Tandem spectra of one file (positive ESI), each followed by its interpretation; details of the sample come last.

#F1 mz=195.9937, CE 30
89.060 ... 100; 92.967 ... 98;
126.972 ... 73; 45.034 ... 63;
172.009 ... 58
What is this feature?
Reads as inorganic or metal-containing ion. This scan alone may not settle the call. Estimated probability 0.78. Eluted at 2.7 min.

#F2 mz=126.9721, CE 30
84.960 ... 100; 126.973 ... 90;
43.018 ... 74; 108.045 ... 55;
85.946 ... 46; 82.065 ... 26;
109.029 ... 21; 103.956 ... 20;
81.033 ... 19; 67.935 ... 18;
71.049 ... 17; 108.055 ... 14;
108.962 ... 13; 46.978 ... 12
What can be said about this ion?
Reads as inorganic or metal-containing ion. Estimated probability 0.80. The spectrum may be mixed. Eluted at 2.7 min.

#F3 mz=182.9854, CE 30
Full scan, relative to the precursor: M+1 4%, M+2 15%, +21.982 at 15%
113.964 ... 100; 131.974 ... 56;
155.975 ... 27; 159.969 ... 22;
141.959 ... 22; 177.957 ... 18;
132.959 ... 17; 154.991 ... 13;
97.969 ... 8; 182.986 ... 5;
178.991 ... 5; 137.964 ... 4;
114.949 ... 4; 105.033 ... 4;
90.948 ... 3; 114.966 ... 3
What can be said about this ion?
Reads as inorganic or metal-containing ion. Estimated probability 0.80. Eluted at 2.7 min.

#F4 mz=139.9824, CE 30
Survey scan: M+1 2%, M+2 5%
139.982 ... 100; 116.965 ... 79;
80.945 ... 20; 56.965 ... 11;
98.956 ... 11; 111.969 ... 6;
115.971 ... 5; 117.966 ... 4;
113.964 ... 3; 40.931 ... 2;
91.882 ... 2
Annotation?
Reads as inorganic or metal-containing ion. Estimated probability 0.80. Eluted at 2.7 min.

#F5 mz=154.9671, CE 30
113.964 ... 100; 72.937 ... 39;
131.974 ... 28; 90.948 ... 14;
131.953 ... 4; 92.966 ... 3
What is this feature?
Reads as inorganic or metal-containing ion. Estimated probability 0.80. The spectrum may be mixed. Eluted at 2.7 min.

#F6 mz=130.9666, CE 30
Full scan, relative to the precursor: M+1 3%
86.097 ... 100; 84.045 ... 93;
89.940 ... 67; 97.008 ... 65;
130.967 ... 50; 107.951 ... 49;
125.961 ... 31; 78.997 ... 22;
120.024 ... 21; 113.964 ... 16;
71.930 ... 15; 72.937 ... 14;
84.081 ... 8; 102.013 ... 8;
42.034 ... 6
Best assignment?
Unassigned. Eluted at 2.7 min.

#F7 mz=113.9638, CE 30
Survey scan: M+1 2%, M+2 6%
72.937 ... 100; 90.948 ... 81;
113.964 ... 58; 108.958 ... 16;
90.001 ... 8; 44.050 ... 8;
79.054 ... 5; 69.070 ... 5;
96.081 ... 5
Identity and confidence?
Reads as iron adduct ion (FeC2H4NO+). Estimated probability 0.97. Eluted at 2.7 min.

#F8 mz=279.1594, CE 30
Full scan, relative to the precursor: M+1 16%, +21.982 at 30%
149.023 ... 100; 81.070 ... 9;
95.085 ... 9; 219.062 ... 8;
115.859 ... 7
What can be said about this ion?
Likely formula C16H22O4 ([M+H]+, ion C16H23O4+). Class: Benzene and substituted derivatives. Estimated probability 0.83. Eluted at 2.7 min.
Structure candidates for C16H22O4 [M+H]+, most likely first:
- 30% Dibutyl phthalate, CCCCOC(=O)c1ccccc1C(=O)OCCCC
- 70% none of these
Fragment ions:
- 81.070 C6H9+
- 95.085 C7H11+
- 149.023 C8H5O3+

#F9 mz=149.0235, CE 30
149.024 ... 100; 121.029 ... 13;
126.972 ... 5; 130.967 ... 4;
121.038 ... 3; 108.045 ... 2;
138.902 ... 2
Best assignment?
Best ion formula, uncertain: C8H5O3+. May be an in-source fragment. The spectrum may be mixed. Eluted at 2.7 min.

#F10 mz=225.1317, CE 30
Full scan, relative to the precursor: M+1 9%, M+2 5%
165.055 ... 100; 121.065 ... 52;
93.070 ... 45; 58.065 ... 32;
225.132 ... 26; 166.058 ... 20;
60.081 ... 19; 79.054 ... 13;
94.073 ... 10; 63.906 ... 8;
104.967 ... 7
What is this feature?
Composition C12H18NO3+; not identified further. What was isolated is the M+1 isotope of that ion. Estimated probability 0.98. Eluted at 2.7 min.

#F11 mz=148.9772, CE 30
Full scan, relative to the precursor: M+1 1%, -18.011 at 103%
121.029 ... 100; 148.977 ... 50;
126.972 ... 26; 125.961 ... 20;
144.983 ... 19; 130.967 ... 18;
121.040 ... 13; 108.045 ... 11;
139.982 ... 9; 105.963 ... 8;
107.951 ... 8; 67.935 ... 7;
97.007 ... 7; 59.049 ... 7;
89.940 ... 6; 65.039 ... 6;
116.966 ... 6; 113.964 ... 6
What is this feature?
Reads as iron adduct ion (FeC3H6N2Na+). This scan alone may not settle the call. Estimated probability 0.94. Eluted at 2.7 min.

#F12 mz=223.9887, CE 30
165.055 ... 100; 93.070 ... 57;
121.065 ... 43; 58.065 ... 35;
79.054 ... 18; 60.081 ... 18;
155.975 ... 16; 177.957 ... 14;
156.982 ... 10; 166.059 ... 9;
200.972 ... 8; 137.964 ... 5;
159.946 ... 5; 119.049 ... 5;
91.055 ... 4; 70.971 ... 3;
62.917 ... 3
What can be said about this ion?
No annotation. The spectrum may be mixed. Eluted at 2.7 min.

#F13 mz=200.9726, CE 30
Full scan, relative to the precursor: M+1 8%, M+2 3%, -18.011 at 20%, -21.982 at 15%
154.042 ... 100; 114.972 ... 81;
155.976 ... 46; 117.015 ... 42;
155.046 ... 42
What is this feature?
Reads as inorganic or metal-containing ion. This scan alone may not settle the call. Estimated probability 0.78. Eluted at 2.7 min.

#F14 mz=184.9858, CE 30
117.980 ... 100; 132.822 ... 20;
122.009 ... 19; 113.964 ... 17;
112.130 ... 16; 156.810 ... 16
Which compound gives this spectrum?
Reads as inorganic or metal-containing ion. Estimated probability 0.65. The spectrum may be mixed. Eluted at 2.7 min.

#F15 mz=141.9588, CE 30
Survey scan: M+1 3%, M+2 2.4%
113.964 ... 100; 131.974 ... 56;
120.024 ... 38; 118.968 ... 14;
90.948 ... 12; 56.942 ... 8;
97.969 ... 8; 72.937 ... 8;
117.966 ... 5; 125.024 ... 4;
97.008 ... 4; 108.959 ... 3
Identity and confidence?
Reads as inorganic or metal-containing ion. Estimated probability 0.80. Eluted at 2.7 min.

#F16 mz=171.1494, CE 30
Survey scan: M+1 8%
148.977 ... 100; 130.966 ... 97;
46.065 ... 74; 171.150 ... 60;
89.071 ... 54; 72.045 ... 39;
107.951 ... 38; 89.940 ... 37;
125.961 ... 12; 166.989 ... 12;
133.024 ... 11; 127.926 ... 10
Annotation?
Best ion formula, uncertain: C9H19N2O+. Some main peaks are unassigned, so the spectrum may be mixed. Eluted at 2.7 min.

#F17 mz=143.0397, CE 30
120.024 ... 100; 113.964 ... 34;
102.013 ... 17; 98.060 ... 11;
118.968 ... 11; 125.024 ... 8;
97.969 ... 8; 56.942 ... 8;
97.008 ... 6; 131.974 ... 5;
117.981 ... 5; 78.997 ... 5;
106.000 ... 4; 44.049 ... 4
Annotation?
Low-mass fragments fit 98.060 C5H8NO+. The spectrum may be mixed. Eluted at 2.7 min.

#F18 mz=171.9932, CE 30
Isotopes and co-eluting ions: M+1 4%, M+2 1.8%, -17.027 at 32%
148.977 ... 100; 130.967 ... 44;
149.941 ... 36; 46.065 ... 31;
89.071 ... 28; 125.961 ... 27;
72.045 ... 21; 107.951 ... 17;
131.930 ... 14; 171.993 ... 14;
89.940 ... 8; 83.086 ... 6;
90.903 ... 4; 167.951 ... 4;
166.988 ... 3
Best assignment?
Reads as inorganic or metal-containing ion. Estimated probability 0.80. Eluted at 2.7 min.

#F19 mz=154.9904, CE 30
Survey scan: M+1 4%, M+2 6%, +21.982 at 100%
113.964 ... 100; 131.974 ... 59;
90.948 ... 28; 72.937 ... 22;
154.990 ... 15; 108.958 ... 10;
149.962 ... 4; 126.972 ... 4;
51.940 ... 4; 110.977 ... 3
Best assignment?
Reads as inorganic or metal-containing ion. Estimated probability 0.80. Eluted at 2.7 min.

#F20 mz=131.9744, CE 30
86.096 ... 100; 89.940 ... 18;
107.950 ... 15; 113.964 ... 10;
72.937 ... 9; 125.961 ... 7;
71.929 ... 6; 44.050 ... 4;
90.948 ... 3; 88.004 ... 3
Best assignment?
Reads as iron adduct ion (FeC2H6NO2+). This scan alone may not settle the call. Estimated probability 0.95. The spectrum may be mixed. Eluted at 2.7 min.

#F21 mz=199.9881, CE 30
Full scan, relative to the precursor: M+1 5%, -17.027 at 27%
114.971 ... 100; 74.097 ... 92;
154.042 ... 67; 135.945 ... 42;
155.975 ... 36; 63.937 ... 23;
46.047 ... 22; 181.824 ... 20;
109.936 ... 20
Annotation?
Reads as metal adduct ion. Estimated probability 0.54. Eluted at 2.7 min.

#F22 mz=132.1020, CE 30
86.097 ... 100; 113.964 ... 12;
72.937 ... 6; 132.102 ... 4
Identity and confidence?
Likely formula C6H13NO2 ([M+H]+, ion C6H14NO2+). Class: Carboxylic acids and derivatives. Estimated probability 0.86. The spectrum may be mixed. Eluted at 2.7 min.
Structure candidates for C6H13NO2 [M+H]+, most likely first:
- 30% Isoleucine, CCC(C)C(N)C(=O)O
- 3% Leucine, CC(C)CC(N)C(=O)O
- 67% none of these
Fragment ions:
- 86.097 C5H12N+
- 132.102 C6H14NO2+ precursor

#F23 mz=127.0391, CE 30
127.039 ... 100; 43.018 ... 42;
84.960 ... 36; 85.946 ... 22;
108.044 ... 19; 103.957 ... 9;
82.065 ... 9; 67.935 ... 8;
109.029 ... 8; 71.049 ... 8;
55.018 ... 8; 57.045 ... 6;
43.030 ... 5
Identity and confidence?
Composition C6H7O3+; not identified further. The spectrum may be mixed. Eluted at 2.7 min.

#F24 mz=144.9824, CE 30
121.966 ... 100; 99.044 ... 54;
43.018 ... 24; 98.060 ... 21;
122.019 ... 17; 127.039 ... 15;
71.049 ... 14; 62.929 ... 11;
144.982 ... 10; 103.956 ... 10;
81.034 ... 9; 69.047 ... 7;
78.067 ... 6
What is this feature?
Reads as inorganic or metal-containing ion. This scan alone may not settle the call. Estimated probability 0.78. The spectrum may be mixed. Eluted at 2.7 min.

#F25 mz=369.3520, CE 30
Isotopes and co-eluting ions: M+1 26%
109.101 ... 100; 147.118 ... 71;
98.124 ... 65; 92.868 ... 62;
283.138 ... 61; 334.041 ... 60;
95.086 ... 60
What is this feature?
Composition C27H45+; not identified further. This scan alone may not settle the call. Some main peaks are unassigned, so the spectrum may be mixed. Eluted at 2.7 min.

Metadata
Mass spectrometer: Thermo Orbitrap Exploris 120
Treatment: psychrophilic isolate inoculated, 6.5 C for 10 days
Group: psychrophile
Method: positive ion mode
Strain: isolate B61
Material: sterilized milk culture
Sample: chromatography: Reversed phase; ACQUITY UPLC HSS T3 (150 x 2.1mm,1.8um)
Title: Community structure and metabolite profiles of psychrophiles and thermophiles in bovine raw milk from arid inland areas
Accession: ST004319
